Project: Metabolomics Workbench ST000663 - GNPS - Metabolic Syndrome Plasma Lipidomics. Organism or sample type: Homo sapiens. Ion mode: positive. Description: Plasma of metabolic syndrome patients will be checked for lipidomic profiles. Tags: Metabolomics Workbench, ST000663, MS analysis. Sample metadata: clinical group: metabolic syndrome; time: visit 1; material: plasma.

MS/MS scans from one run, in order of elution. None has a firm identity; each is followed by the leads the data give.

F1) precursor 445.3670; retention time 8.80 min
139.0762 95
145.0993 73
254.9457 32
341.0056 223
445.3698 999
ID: Best ion formula, uncertain: C29H49O3+. A better scan would help confirm this.

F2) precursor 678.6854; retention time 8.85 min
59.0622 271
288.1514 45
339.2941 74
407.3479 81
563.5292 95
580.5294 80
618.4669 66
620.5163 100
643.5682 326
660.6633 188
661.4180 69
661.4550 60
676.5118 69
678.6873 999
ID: Likely inorganic or metal-containing ion. A better scan would help confirm this.

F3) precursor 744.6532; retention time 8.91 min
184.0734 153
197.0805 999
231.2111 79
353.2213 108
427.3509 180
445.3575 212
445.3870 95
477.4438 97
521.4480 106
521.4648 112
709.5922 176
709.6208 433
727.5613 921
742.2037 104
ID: No formula scored well. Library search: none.

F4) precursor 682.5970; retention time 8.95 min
383.3150 235 C23H43O4+
385.3488 148
409.3290 452 C25H45O4+
437.3709 35
523.4716 138 C33H63O4+
577.5175 360 C37H69O4+
609.3911 47
621.5243 47
633.6261 53
664.6588 56
665.4659 110
673.6131 46
673.6533 49
682.5982 999 precursor
ID: C41H80NO6+; most likely C41H76O6 as [M+NH4]+. No structure assigned. A better scan would help confirm this.

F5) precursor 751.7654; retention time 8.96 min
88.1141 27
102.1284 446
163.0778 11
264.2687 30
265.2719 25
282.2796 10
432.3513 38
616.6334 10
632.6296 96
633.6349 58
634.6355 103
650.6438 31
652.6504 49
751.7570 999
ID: Low-mass fragments fit 102.1284 C6H16N+. Formula candidates: C48H99N2O3+, score 0.29. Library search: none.

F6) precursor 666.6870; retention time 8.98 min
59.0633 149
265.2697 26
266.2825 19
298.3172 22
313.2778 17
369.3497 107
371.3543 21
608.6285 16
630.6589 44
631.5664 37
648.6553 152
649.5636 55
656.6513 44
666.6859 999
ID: Likely inorganic or metal-containing ion. A better scan would help confirm this.

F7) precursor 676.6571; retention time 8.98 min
262.2529 30
264.2681 181 C18H34N+
290.2851 47 C20H36N+
292.2972 138
628.6471 43
640.6320 69
640.6590 22
658.6487 999 C44H84NO2+ loss of H2O
659.5819 33
676.6498 469
ID: Tentatively the lipid Cer 44:2;O2 (C44H85NO3, [M+H]+).

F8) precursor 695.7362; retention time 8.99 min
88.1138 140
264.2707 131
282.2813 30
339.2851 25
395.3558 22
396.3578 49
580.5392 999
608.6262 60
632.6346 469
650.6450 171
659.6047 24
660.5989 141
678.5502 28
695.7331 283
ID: Likely inorganic or metal-containing ion.

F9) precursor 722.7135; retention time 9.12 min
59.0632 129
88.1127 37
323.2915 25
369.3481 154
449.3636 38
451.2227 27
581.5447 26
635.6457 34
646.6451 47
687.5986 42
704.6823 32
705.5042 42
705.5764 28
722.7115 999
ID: Low-mass fragments fit 88.1127 C5H14N+. No formula scored well. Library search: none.

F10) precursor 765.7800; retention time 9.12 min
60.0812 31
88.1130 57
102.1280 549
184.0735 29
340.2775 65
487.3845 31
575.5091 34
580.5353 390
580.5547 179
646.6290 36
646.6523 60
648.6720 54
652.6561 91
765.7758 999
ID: Low-mass fragments fit 102.1280 C6H16N+, 88.1130 C5H14N+, 60.0812 C3H10N+. No formula scored well. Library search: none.

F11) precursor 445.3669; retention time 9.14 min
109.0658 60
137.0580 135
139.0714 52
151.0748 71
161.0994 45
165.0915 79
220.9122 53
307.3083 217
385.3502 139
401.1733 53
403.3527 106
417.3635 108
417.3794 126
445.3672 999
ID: Best ion formula, uncertain: C29H49O3+.

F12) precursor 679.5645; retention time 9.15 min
137.1390 27
353.2073 37
413.2628 35
413.3446 58
479.3500 50 C32H47O3+
563.4578 61
582.4813 41
619.5096 539 C42H67O3+ loss of C3H8O
634.6485 98
637.5178 187 C42H69O4+ loss of C3H6
637.5426 57
661.5489 58
661.6685 281
679.5635 999 precursor
ID: Best ion formula, uncertain: C45H75O4+. This ion alone may not settle the call.

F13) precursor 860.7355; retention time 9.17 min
184.0741 46
277.2175 71 C18H29O2+
547.4622 40
549.4841 192
561.4548 123 C35H61O5+
563.4677 74 C35H63O5+
573.4921 58
575.4994 76
587.4686 290 C37H63O5+
589.4861 170 C37H65O5+
615.4970 95 C39H67O5+
759.5818 45
843.7083 588 C53H95O7+ loss of NH3
860.7283 999 precursor
ID: Best ion formula, uncertain: C53H98NO7+.

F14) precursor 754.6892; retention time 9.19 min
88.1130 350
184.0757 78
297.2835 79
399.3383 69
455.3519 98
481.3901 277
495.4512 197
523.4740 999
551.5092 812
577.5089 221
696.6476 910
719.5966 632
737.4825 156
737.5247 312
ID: The ion is C46H92NO6+.

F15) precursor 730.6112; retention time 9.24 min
147.1157 37
161.1320 47 C12H17+
184.0731 140
337.2621 42
367.3354 114 C27H43+
369.3515 999 C27H45+
433.3710 38
445.3689 39
695.5755 165 C49H75O2+ loss of H2O + NH3
695.6124 50
712.6195 32
713.5549 43
713.6102 54
730.6164 745 precursor
ID: Probably CE 22:6;O, C49H76O3, as [M+NH4]+. A better scan would help confirm this.

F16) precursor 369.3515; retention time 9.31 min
95.0863 36 C7H11+
135.1162 67 C10H15+
147.1166 87 C11H15+
149.1335 40 C11H17+
161.1323 100 C12H17+
175.1488 28 C13H19+
215.1789 38 C16H23+
243.2141 27
257.2280 39 C19H29+
259.2440 29
266.9795 101
273.2603 26
287.2751 40 C21H35+ loss of C6H10
369.3524 999 precursor
ID: The ion is C27H45+.
Ranked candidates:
- Cholesterol, CC(C)CCCC(C)C1CCC2C3CC=C4CC(O)CCC4(C)C3CCC12C as [M+H-H2O]+ 0.26
- CCCCCCC(C)C1CCC2C3CC=C4CC(O)CCC4(C)C3CCC12C as [M+H-H2O]+ 0.11
- 5-beta-cholestan-3-beta,6-beta-diol, CC(C)CCCC(C)C1CCC2C3CC(O)C4CC(O)CCC4(C)C3CCC12C as [M+H-2H2O]+ 0.08
- 5alpha-Hydroxycholesterol, CC(C)CCCC(C)C1CCC2C3CCC4(O)CC(O)CCC4(C)C3CCC12C as [M+H-2H2O]+ 0.06
- CC(C)CCCC(C)C1CCC2C3CC(O)C4=CCCCC4(C)C3CCC12C as [M+H-H2O]+ 0.05
- not listed 0.44

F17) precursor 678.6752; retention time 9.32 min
252.2696 23
264.2684 260 C18H34N+
278.2858 25
280.3035 20
282.2797 40 C18H36NO+
292.3011 176 C20H38N+
310.3149 33
369.3486 42
630.6513 40
642.6563 102 C44H84NO+ loss of 2 H2O
660.6642 999 C44H86NO2+ loss of H2O
661.4655 23
678.6758 199 precursor
ID: Tentatively the lipid Cer 44:1;O2 (C44H87NO3, [M+H]+).

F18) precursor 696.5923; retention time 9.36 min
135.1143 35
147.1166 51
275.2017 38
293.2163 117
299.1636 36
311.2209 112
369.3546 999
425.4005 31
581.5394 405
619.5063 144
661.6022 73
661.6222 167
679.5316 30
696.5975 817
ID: The ion is C45H78NO4+. A better scan would help confirm this.

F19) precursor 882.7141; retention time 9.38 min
184.0778 55
339.2906 52 C21H39O3+
547.4841 62
551.5090 76
561.4561 48
571.4739 357 C37H63O4+
573.4880 999 C37H65O4+
575.5103 247
599.5079 62
611.4736 55
623.5038 208 C41H67O4+
847.7038 94
865.6747 147
865.7048 199
ID: Best ion formula, uncertain: C55H96NO7+. A better scan would help confirm this.

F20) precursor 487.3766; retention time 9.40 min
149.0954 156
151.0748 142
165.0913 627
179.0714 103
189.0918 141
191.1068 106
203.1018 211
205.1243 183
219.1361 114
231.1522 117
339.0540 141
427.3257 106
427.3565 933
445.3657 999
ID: Neutral losses: C2H2O to 445.3657, C2H4O2 to 427.3565. No formula scored well. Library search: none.

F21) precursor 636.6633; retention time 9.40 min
57.0733 6
267.1965 13
268.3008 271 C18H38N+
286.3109 36 C18H40NO+
339.2853 9
368.3911 105 C24H50NO+
601.5121 34
618.4983 26
618.5269 12
618.6526 294 C42H84NO+ loss of H2O
619.6225 21
634.6396 10
636.6647 999 precursor
ID: [M+H]+ of C42H85NO2; a weak lead is N-[(2S,3R)-3-hydroxyoctadecan-2-yl]tetracosanamide, CCCCCCCCCCCCCCCCCCCCCCCC(=O)NC(C)C(O)CCCCCCCCCCCCCCC or something close to it.
Ranked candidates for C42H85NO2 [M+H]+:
- N-[(2S,3R)-3-hydroxyoctadecan-2-yl]tetracosanamide, CCCCCCCCCCCCCCCCCCCCCCCC(=O)NC(C)C(O)CCCCCCCCCCCCCCC 0.52
- N-(1-hydroxyoctadecan-2-yl)tetracosanamide, CCCCCCCCCCCCCCCCCCCCCCCC(=O)NC(CO)CCCCCCCCCCCCCCCC 0.05
- not listed 0.43

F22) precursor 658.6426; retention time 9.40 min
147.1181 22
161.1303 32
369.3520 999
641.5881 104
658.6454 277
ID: Best ion formula, uncertain: C42H85NNaO2+. This ion alone may not settle the call. Much of the strong signal is not assigned to this ion.

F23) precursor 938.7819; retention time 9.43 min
577.5244 157 C40H67NO+•
591.4982 49 C37H67O5+
601.5255 119
639.5026 123 C41H67O5+
641.5078 70
665.5158 90 C43H69O5+
843.7057 75 C53H95O7+ loss of C6H9N
861.7175 43 C56H95NO5+•
903.7057 71
903.7438 157 C59H99O6+ loss of H2O + NH3
903.7685 68 C59H101NO5+•
921.7183 62
921.7649 169
938.7773 999 precursor
ID: Best ion formula, uncertain: C59H104NO7+. A better scan would help confirm this.

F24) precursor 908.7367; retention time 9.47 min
429.3746 46 C29H49O2+
573.4996 26
577.5180 24 C37H69O4+
587.4615 24
595.4571 22 C35H63O7+
597.4847 271 C39H65O4+
599.5030 173 C39H67O4+
601.5211 35 C39H69O4+
611.4643 22 C39H63O5+
613.4777 23
621.4943 19
625.5151 22
891.7022 92 C57H95O7+ loss of NH3
908.7370 999 precursor
ID: C57H98NO7+; most likely C57H94O7 as [M+NH4]+. No structure assigned.

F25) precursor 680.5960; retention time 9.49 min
147.1166 24
161.1328 30
243.2108 29
277.2163 130 C18H29O2+
295.2269 246 C18H31O3+
369.3515 999 C27H45+
495.2689 36
551.3273 38
607.3905 44
663.4525 121
663.5707 376 C45H75O3+ loss of NH3
ID: [M+NH4]+ of C45H74O3; a weak lead is CCCc1oc(CCCCCCCCC(=O)OC2CCC3(C)C(=CCC4C3CCC3(C)C(C(C)CCCC(C)C)CCC43)C2)c(C)c1C or something close to it.
Ranked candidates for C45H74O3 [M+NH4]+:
- CCCCCc1oc(CCCCCCC(=O)OC2CCC3(C)C(=CCC4C3CCC3(C)C(C(C)CCCC(C)C)CCC43)C2)c(C)c1C 0.14
- CCCc1oc(CCCCCCCCC(=O)OC2CCC3(C)C(=CCC4C3CCC3(C)C(C(C)CCCC(C)C)CCC43)C2)c(C)c1C 0.10
- not listed 0.76

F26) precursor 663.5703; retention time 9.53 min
135.1177 20
147.1190 20
161.1314 26
175.1475 22
179.1435 30
215.1795 20
243.2117 23
247.2435 20
277.2159 145 C18H29O2+
295.2274 239 C18H31O3+
369.3517 999 C27H45+
495.2836 25
607.3848 27
663.5649 429 precursor
ID: C45H75O3+; most likely C45H74O3 as [M+H]+. No structure assigned.
Ranked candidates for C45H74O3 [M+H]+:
- CCCCCc1oc(CCCCCCC(=O)OC2CCC3(C)C(=CCC4C3CCC3(C)C(C(C)CCCC(C)C)CCC43)C2)c(C)c1C 0.14
- not listed 0.86

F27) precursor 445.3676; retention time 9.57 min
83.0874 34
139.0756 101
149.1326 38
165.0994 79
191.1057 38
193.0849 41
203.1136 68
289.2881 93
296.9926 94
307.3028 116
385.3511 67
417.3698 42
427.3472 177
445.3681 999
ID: Best ion formula, uncertain: C29H49O3+. A better scan would help confirm this.

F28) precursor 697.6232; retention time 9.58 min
59.0629 74
167.0701 30 C9H11O3+
369.3563 45
415.3612 63
431.3141 64
580.5344 131 C39H68N2O+•
582.5346 215 C40H70O2+•
582.5680 75
697.6256 999 precursor
ID: Best ion formula, uncertain: C45H81N2O3+. This ion alone may not settle the call.

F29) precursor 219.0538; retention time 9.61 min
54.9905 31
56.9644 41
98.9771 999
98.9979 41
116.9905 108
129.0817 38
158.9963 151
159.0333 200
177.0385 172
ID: Likely metal adduct ion.
